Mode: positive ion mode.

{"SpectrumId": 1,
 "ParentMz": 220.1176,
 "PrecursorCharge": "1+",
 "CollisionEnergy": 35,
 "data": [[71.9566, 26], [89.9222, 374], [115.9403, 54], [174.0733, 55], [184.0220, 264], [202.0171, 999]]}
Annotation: Best ion formula, uncertain: C9H18NO5+. This scan alone may not settle the call. Some main peaks are unassigned, so the spectrum may be mixed. RT = 1793 s

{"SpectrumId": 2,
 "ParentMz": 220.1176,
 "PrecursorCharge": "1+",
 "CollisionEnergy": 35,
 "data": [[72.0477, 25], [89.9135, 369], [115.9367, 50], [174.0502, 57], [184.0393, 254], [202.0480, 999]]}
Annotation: Best ion formula, uncertain: C9H18NO5+. Some main peaks are unassigned, so the spectrum may be mixed. RT = 1795 s

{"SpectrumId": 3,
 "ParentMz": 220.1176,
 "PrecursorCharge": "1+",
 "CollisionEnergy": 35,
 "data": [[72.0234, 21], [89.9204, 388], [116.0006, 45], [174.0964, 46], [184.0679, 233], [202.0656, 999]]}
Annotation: Best ion formula, uncertain: C9H18NO5+. Some main peaks are unassigned, so the spectrum may be mixed. RT = 1797 s

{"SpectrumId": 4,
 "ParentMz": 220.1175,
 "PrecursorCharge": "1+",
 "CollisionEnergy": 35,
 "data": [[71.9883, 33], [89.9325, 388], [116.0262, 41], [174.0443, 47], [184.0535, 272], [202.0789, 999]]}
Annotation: Best ion formula, uncertain: C9H18NO5+. This scan alone may not settle the call. Some main peaks are unassigned, so the spectrum may be mixed. RT = 1799 s

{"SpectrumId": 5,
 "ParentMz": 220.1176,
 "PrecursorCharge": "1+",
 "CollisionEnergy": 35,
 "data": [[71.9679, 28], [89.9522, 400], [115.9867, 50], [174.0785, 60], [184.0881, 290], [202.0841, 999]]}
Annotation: Best ion formula, uncertain: C9H18NO5+. Confidence 0.82. RT = 1803 s

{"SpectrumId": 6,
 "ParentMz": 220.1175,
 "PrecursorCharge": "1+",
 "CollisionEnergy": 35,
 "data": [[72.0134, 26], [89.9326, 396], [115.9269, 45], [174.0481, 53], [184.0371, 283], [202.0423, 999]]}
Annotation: Best ion formula, uncertain: C9H18NO5+. This scan alone may not settle the call. Some main peaks are unassigned, so the spectrum may be mixed. RT = 1805 s

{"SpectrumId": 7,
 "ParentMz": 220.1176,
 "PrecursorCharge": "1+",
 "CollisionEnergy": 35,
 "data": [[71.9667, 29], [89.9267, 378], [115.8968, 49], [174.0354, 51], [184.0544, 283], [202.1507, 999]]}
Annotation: Best ion formula, uncertain: C9H18NO5+. This scan alone may not settle the call. Some main peaks are unassigned, so the spectrum may be mixed. RT = 1807 s

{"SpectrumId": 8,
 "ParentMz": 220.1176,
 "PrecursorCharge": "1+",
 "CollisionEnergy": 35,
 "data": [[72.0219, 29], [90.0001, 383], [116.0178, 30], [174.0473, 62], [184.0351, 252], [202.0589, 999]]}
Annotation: Best ion formula, uncertain: C9H18NO5+. Some main peaks are unassigned, so the spectrum may be mixed. RT = 1809 s

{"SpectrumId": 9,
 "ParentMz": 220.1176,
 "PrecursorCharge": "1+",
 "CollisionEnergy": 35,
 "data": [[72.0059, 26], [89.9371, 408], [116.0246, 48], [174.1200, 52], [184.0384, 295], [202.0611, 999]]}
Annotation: Best ion formula, uncertain: C9H18NO5+. This scan alone may not settle the call. Some main peaks are unassigned, so the spectrum may be mixed. RT = 1811 s

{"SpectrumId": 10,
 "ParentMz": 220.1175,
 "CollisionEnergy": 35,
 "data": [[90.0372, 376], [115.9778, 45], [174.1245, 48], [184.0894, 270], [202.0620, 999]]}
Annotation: Best ion formula, uncertain: C9H18NO5+. This scan alone may not settle the call. Some main peaks are unassigned, so the spectrum may be mixed. RT = 1813 s

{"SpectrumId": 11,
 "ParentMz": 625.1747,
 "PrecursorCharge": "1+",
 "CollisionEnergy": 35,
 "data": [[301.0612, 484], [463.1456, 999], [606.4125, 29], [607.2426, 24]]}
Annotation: Ranked ion formulas (unconfirmed): C26H34NaO16+ (71% of fragment height). RT = 1813 s

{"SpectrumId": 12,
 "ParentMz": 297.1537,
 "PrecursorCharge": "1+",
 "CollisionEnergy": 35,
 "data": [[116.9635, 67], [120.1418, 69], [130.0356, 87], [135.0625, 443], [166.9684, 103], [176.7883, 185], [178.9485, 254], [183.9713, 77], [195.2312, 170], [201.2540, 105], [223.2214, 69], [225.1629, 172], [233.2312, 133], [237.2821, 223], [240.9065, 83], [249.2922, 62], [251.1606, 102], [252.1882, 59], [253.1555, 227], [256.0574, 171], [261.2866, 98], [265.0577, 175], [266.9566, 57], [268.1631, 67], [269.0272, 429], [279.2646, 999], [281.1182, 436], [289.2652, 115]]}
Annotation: Best ion formula, uncertain: C12H25O8+. This scan alone may not settle the call. Some main peaks are unassigned, so the spectrum may be mixed. RT = 1854 s

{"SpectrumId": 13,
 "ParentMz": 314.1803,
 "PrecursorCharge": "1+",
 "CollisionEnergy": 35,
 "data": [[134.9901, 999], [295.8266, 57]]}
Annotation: Best ion formula, uncertain: C12H28NO8+. Another ion of the same compound would help confirm this. Some main peaks are unassigned, so the spectrum may be mixed. RT = 1855 s

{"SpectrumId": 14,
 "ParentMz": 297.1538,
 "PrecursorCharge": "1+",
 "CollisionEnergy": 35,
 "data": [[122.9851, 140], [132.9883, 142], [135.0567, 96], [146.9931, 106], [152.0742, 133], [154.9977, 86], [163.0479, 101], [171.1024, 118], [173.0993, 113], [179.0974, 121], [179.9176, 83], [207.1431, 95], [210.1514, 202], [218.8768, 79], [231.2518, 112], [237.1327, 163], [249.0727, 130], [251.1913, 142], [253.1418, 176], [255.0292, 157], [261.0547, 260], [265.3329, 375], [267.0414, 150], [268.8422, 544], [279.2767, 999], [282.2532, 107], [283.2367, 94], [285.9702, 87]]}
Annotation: Best ion formula, uncertain: C12H25O8+. This scan alone may not settle the call. Some main peaks are unassigned, so the spectrum may be mixed. RT = 1856 s

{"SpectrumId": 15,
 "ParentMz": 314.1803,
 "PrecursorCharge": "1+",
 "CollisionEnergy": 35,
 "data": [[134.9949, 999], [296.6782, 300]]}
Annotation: Best ion formula, uncertain: C12H28NO8+. Another ion of the same compound would help confirm this. RT = 1861 s

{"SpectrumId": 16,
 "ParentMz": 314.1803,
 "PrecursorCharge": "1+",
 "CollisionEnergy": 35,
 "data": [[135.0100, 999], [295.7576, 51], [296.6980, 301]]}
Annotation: Best ion formula, uncertain: C12H28NO8+. Another ion of the same compound would help confirm this. Some main peaks are unassigned, so the spectrum may be mixed. RT = 1863 s

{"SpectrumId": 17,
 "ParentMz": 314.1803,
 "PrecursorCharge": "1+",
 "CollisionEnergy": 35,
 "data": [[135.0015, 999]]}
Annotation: Best ion formula, uncertain: C12H28NO8+. Another ion of the same compound would help confirm this. Some main peaks are unassigned, so the spectrum may be mixed. RT = 1867 s

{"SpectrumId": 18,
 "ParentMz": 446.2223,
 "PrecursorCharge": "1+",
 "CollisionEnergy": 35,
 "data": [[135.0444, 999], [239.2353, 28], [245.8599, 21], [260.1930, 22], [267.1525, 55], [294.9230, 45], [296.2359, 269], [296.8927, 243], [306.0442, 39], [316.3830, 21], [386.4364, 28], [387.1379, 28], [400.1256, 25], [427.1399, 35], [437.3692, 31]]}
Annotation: Ranked ion formulas (unconfirmed): C20H37N3O4PS+ (49% of fragment height). RT = 1878 s

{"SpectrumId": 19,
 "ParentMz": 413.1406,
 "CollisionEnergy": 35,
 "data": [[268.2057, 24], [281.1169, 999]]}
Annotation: Best ion formula, uncertain: C15H21N6O8+. This scan alone may not settle the call. RT = 1945 s

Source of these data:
Listed for the study as a whole: Petroselinum crispum, blank sample
Mass spectrometer: LTQ-FT (Thermo Fisher Scientific)
Sample metadata: organism: Petroselinum crispum; treatment: cultivation shelf grown, 34S labeled; cultivar: Paramount; tissue: shoot
Project: LC-MS analysis of parsley
Repository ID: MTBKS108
